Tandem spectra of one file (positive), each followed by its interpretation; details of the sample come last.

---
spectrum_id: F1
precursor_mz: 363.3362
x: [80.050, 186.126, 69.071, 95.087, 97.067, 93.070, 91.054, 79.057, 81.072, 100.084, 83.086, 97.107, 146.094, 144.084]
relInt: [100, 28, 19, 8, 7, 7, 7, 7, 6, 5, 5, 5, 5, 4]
Tentative formulas, best first: C23H43N2O+ 0.65. The first would be C23H42N2O as [M+H]+. If C23H43N2O+: fragment formulas: 186.126 C13H16N+, 95.087 C7H11+, 93.070 C7H9+, 91.054 C7H7+, 83.086 C6H11+, 80.050 C5H6N+, 69.071 C5H9+. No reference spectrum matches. tR 9.3 min.

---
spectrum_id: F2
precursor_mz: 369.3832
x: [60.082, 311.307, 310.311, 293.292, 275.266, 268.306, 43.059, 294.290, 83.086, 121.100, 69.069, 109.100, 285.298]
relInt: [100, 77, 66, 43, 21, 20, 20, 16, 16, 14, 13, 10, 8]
ion: ["C3H10N+", "C19H39N2O+ loss of C4H10", "C20H40NO+ loss of C3H9N", null, null, null, null, null, "C6H11+", "C9H13+", "C5H9+", "C8H13+", null]
Tentative composition C23H49N2O+. tR 9.3 min.

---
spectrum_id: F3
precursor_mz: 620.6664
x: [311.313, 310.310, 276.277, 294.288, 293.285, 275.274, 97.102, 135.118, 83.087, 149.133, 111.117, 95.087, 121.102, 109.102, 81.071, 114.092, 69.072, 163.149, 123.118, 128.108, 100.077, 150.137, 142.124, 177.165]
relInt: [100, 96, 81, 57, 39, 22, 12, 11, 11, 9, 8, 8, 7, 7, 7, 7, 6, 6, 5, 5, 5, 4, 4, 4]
Low-mass fragments fit 163.149 C12H19+, 149.133 C11H17+, 135.118 C10H15+, 123.118 C9H15+, 121.102 C9H13+, 114.092 C6H12NO+, 111.117 C8H15+, 109.102 C8H13+, 97.102 C7H13+, 95.087 C7H11+, 81.071 C6H9+. No confident formula. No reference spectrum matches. tR 9.3 min.

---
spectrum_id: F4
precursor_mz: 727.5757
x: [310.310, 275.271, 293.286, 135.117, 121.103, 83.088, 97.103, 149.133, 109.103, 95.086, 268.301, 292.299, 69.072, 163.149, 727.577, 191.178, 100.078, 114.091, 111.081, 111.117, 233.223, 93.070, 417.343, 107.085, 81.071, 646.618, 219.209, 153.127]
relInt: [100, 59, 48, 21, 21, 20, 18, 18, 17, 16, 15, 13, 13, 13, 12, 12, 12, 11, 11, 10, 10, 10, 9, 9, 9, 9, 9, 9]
Low-mass fragments fit 163.149 C12H19+, 149.133 C11H17+, 135.117 C10H15+, 111.117 C8H15+, 97.103 C7H13+, 95.086 C7H11+, 93.070 C7H9+, 81.071 C6H9+. No confident formula. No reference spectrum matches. tR 9.4 min.

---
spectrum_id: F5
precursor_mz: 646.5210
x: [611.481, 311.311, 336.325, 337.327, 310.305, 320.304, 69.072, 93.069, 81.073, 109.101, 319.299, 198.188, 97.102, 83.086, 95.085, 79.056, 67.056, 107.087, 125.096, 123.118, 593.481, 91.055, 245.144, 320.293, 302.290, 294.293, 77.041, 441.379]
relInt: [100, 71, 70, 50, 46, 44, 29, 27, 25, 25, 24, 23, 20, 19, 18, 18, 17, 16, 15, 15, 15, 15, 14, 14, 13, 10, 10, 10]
Low-mass fragments fit 123.118 C9H15+, 97.102 C7H13+, 91.055 C7H7+, 83.086 C6H11+, 79.056 C6H7+. No confident formula. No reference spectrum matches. tR 9.4 min.

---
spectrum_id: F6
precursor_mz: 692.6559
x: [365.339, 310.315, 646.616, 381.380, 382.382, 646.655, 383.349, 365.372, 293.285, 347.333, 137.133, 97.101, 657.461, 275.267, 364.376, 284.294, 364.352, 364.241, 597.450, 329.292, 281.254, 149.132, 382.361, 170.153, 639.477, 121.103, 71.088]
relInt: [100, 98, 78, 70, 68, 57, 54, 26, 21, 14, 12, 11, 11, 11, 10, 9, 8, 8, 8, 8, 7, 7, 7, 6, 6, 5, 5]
ion: ["C24H45O2+", null, "C42H80NO3+ loss of C2H6O", null, null, "C43H84NO2+ loss of CH2O2", null, null, "C20H37O+", "C24H43O+", "C10H17+", "C7H13+", null, null, null, "C18H38NO+", null, null, null, null, null, "C11H17+", null, null, null, null, null]
Tentative composition C44H86NO4+. tR 9.4 min.

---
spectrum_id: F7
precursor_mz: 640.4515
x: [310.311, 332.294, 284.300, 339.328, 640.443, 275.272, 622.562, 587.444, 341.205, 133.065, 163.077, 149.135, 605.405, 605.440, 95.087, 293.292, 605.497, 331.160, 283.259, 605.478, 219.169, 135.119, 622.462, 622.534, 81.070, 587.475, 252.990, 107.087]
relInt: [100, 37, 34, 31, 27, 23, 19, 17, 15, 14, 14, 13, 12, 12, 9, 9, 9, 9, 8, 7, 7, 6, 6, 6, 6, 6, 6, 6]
Low-mass fragments fit 107.087 C8H11+, 81.070 C6H9+. No confident formula. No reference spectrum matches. tR 9.4 min.

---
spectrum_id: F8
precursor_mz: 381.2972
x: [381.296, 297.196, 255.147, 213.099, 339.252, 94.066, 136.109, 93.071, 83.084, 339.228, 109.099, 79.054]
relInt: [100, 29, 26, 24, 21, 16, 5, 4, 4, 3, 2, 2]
Composition C21H42NaO4+; not identified further. This ion alone may not settle the call. tR 9.5 min.

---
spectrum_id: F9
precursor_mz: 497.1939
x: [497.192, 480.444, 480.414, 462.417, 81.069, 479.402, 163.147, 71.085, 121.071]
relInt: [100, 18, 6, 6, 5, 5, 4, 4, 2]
Tentative composition C29H30NaO6+. This ion alone may not settle the call. tR 9.5 min.

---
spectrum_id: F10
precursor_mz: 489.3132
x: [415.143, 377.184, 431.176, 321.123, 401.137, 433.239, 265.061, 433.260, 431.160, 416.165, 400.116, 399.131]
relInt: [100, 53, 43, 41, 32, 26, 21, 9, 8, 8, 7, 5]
Composition C29H46O4P+; not identified further. A better scan would help confirm this. Much of the strong signal is not assigned to this ion. tR 9.5 min.

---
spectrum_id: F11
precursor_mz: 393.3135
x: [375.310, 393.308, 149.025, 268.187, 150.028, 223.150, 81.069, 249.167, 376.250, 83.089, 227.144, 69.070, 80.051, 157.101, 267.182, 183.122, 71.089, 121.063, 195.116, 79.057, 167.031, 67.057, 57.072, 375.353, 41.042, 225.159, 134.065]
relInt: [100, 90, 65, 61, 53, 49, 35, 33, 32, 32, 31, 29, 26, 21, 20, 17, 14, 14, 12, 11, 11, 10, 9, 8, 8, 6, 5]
Low-mass fragments fit 157.101 C12H13+, 69.070 C5H9+. No confident formula. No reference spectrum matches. tR 9.5 min.

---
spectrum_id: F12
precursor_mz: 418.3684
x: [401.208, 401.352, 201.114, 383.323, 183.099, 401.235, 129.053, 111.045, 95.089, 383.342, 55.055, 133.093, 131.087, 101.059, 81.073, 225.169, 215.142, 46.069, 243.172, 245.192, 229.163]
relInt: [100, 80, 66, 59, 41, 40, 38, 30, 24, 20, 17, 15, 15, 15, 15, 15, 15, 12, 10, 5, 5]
Tentative composition C27H48NO2+. A better scan would help confirm this. Much of the strong signal is not assigned to this ion. tR 9.5 min.

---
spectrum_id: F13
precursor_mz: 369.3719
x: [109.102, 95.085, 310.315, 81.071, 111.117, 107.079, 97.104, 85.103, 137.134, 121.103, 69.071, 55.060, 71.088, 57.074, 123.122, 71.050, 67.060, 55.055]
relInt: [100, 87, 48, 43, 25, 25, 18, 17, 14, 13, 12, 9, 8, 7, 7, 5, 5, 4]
ion: ["C8H13+", "C7H11+", null, "C6H9+", "C8H15+", null, null, null, "C10H17+", null, "C5H9+", null, null, null, null, "C4H7O+", null, "C4H7+"]
C24H49O2+; most likely C24H48O2 as [M+H]+. No structure assigned. Class: Fatty Acyls. tR 9.5 min.

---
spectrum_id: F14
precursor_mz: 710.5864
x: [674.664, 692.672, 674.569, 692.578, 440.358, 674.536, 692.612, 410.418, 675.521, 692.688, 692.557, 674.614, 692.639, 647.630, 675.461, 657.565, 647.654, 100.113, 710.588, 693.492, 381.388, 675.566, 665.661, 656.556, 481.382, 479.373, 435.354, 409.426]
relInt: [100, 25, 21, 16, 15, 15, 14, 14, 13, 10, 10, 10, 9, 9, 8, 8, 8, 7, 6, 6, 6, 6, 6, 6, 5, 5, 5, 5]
Neutral losses: H2O to 692.578, 2 H2O to 674.569. Low-mass fragments fit 100.113 C6H14N+. No confident formula. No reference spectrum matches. tR 9.6 min.

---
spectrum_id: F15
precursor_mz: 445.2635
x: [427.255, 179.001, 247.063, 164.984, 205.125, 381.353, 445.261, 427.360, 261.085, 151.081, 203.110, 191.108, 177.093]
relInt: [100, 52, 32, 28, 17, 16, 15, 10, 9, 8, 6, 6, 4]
Neutral losses: H2O to 427.255. Tentative formulas, best first: C23H41O6S+ 0.31. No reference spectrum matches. tR 9.6 min.

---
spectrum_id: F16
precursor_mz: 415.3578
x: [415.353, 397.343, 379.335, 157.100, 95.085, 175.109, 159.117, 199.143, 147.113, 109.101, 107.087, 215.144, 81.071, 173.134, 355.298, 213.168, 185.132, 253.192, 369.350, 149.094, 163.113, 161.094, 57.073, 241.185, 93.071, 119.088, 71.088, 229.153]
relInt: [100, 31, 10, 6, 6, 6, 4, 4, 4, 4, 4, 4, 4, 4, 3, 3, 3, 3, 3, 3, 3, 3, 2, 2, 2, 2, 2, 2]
Neutral losses: 2 H2O to 379.335. Low-mass fragments fit 107.087 C8H11+, 93.071 C7H9+, 81.071 C6H9+. No confident formula. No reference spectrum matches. tR 9.6 min.

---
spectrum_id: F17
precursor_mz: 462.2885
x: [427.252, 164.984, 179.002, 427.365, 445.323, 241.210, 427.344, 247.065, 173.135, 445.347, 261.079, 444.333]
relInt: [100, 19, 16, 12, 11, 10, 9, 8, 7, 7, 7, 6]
Neutral losses: H2O + NH3 to 427.252. Tentative formulas, best first: C23H44NO6S+ 0.21. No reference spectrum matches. tR 9.6 min.

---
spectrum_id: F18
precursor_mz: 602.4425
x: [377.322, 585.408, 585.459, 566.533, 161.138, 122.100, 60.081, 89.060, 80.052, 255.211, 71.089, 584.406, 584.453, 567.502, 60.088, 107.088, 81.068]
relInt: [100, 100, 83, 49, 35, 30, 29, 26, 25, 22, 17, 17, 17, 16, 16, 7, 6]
Low-mass fragments fit 89.060 C4H9O2+, 60.081 C3H10N+. No confident formula. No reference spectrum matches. tR 9.6 min.

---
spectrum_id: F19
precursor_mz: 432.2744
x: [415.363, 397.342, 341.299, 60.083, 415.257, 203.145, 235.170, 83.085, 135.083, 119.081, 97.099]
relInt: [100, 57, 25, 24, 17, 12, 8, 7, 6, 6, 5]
Low-mass fragments fit 119.081 C4H11N2O2+, 83.085 C6H11+. No confident formula. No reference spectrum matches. tR 9.7 min.

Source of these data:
Source given for the study: unidentified soil organisms
MS platform: TripleTOF 5600
Sample: method: positive mode, TripleTOF 5600; material: soil
Data set: Nitrogen deposition soil samples
Tags: untargeted soil metabolomics
Repository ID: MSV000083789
